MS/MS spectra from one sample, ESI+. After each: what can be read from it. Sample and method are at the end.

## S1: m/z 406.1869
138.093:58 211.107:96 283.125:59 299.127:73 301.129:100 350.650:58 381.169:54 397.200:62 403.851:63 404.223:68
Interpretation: Tentative composition C21H28NO7+. Much of the strong signal is not assigned to this ion. RT 124 s.

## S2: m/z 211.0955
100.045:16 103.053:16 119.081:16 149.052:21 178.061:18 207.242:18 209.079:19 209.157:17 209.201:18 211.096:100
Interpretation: Tentative composition C9H16NaO4+. This ion alone may not settle the call. RT 191 s.

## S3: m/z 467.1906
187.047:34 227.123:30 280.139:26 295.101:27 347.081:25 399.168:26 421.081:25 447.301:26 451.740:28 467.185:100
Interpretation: Tentative composition C21H32NaO10+. This ion alone may not settle the call. Much of the strong signal is not assigned to this ion. RT 161 s.

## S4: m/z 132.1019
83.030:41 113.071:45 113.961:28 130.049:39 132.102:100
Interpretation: Composition C6H14NO2+; not identified further. Much of the strong signal is not assigned to this ion. RT 49 s.

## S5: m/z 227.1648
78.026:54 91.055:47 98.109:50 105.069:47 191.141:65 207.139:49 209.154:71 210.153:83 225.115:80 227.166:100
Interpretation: Tentative composition C13H23O3+. Much of the strong signal is not assigned to this ion. RT 186 s.

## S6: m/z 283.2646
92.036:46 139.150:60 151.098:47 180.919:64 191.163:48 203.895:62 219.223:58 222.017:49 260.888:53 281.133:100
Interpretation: Tentative composition C18H35O2+. A better scan would help confirm this. Much of the strong signal is not assigned to this ion. RT 51 s.

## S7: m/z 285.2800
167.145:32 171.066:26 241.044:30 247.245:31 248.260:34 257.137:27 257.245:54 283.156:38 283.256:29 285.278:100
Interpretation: Tentative composition C18H37O2+. A better scan would help confirm this. Much of the strong signal is not assigned to this ion. RT 52 s.

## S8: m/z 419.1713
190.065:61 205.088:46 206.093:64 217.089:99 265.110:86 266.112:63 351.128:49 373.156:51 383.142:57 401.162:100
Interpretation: [M+H]+ of C22H26O8; best candidate, uncertain: syringaresinol, COc1cc(C2OCC3C(c4cc(OC)c(O)c(OC)c4)OCC23)cc(OC)c1O. Much of the strong signal is not assigned to this ion. RT 194 s.

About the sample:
Species: Homo sapiens
Mass spectrometer: maXis
Preparation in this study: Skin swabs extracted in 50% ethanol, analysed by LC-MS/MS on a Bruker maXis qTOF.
Time: day 5
Material: facial skin swab
Dataset: 3D molecular analysis of skin surface Time Course -man-Face. MS/MS Data
